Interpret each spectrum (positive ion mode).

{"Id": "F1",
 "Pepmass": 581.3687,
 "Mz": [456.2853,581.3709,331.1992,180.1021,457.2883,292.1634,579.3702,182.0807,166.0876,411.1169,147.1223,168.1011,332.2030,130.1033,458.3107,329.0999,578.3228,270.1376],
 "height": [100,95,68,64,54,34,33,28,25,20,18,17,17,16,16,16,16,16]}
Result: Low-mass fragments fit 168.1011 C9H14NO2+. No confident formula. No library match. tR 328 s.

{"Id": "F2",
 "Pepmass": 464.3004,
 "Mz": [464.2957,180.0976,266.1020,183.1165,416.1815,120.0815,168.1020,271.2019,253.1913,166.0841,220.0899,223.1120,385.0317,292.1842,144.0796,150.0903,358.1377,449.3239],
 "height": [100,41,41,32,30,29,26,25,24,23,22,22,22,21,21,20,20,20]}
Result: Ion formula probably C26H42NO6+. tR 332 s.

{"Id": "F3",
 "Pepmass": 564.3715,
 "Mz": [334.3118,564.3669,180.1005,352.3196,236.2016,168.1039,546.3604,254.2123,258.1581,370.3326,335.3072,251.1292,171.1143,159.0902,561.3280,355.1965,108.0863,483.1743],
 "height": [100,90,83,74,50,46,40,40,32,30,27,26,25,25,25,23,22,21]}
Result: Precursor loses H2O to 546.3604. No confident formula. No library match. tR 334 s.

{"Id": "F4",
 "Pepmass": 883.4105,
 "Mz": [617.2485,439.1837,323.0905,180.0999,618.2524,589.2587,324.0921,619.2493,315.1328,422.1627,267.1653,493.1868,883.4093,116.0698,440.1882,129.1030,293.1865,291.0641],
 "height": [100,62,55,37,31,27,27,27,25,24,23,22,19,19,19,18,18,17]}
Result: Low-mass fragments fit 116.0698 C5H10NO2+. No confident formula. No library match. tR 334 s.

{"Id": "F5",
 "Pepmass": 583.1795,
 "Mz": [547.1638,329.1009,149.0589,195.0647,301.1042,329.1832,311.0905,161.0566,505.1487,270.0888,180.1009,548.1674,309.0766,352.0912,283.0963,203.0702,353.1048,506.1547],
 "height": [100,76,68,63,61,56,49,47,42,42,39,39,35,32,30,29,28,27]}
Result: Ion formula probably C30H31O12+. tR 339 s.

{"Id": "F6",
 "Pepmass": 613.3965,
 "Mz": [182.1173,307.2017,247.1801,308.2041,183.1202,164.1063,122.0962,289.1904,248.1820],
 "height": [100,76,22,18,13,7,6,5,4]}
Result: Possibly a dimer of the ion at 307.2017. Low-mass fragments fit 164.1063 C10H14NO+, 122.0962 C8H12N+. No confident formula. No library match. tR 343 s.

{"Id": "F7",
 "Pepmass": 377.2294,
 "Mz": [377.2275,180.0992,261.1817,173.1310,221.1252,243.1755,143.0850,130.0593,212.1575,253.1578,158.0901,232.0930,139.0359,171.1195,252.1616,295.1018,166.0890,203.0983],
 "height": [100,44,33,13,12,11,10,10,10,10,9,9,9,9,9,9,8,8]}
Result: Ion formula probably C20H34NaO5+. tR 349 s.

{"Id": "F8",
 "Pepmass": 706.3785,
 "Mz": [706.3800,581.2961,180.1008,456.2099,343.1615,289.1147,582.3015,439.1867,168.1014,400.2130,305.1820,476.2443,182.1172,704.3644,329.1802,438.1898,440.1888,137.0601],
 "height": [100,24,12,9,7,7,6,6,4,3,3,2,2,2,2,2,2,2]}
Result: Low-mass fragments fit 168.1014 C9H14NO2+. No confident formula. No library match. tR 350 s.

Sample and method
The study covers: Homo sapiens, Rattus norvegicus
MS platform: maXis
Preparation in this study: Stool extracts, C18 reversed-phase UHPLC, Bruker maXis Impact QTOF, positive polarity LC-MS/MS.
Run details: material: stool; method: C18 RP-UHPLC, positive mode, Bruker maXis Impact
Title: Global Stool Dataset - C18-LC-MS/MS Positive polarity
